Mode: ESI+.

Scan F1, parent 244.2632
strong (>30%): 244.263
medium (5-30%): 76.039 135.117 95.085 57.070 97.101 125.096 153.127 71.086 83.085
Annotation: Ion formula C15H34NO+; adduct and structure open. A better scan would help confirm this. It comes off at 335 s.

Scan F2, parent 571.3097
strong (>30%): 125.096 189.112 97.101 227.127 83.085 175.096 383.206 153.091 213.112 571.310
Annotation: C29H47O11+; most likely C29H46O11 as [M+H]+. No structure assigned. It comes off at 335 s.
Fragment ions: 83.085 C6H11+; 97.101 C7H13+; 125.096 C8H13O+; 153.091 C9H13O2+; 175.096 C8H15O4+; 189.112 C9H17O4+; 213.112 C11H17O4+; 227.127 C12H19O4+; 383.206 C20H31O7+ (C9H16O4 lost); 571.310 C29H47O11+ precursor

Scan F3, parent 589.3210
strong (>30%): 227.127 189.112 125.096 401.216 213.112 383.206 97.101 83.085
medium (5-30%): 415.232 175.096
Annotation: Best ion formula, uncertain: C29H49O12+. It comes off at 337 s.
Fragment ions: 83.085 C6H11+; 97.101 C7H13+; 125.096 C8H13O+; 175.096 C8H15O4+; 189.112 C9H17O4+; 213.112 C11H17O4+; 227.127 C12H19O4+; 383.206 C20H31O7+; 401.216 C20H33O8+ (C9H16O4 lost); 415.232 C21H35O8+ (C8H14O4 lost)

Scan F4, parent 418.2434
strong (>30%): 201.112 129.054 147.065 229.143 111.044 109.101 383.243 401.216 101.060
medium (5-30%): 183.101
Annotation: Ion formula C20H36NO8+; adduct and structure open. A better scan would help confirm this. It comes off at 337 s.
Fragment ions: 101.060 C5H9O2+; 109.101 C8H13+; 111.044 C6H7O2+; 129.054 C6H9O3+; 147.065 C6H11O4+; 183.101 C10H15O3+; 201.112 C10H17O4+; 229.143 C12H21O4+ (C8H15NO4 lost); 401.216 C20H33O8+ (NH3 lost)

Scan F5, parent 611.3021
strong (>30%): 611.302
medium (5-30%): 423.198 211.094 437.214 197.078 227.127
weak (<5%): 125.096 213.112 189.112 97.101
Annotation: Best ion formula, uncertain: C29H48NaO12+. It comes off at 337 s.
Fragment ions: 97.101 C7H13+; 125.096 C8H13O+; 189.112 C9H17O4+; 197.078 C8H14NaO4+; 211.094 C9H16NaO4+; 213.112 C11H17O4+; 227.127 C12H19O4+; 423.198 C20H32NaO8+ (C9H16O4 lost); 437.214 C21H34NaO8+ (C8H14O4 lost); 611.302 C29H48NaO12+ precursor

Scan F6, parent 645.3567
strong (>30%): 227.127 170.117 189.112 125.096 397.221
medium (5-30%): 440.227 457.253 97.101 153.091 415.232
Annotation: By mass alone: 170.117 C9H16NO2+, 125.096 C8H13O+, 97.101 C7H13+. Formula: undetermined. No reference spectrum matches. It comes off at 336 s.

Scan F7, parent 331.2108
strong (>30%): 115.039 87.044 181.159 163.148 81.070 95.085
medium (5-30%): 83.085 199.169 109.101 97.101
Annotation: C17H31O6+; most likely C17H30O6 as [M+H]+. No structure assigned. It comes off at 336 s.
Fragment ions: 81.070 C6H9+; 83.085 C6H11+; 87.044 C4H7O2+; 95.085 C7H11+; 97.101 C7H13+; 109.101 C8H13+; 115.039 C5H7O3+; 163.148 C12H19+ (C5H12O6 lost); 181.159 C12H21O+ (C5H10O5 lost); 199.169 C12H23O2+ (C5H8O4 lost)

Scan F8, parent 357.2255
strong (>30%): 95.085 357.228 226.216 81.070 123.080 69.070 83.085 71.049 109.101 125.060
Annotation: By mass alone: 125.060 C7H9O2+, 123.080 C8H11O+, 109.101 C8H13+, 95.085 C7H11+, 83.085 C6H11+, 81.070 C6H9+, 71.049 C4H7O+, 69.070 C5H9+. Formula: undetermined. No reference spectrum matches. It comes off at 337 s.

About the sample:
Source given for the study: built environment
Acquired on: Q Exactive
Preparation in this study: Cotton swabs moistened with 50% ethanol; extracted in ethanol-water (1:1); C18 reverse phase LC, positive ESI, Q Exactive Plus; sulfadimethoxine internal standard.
Material: metal surface swab
Surface location: stair_handrail
Extract: 50% ethanol
Method: C18 positive ESI Q Exactive Plus
Setting: office building
Title: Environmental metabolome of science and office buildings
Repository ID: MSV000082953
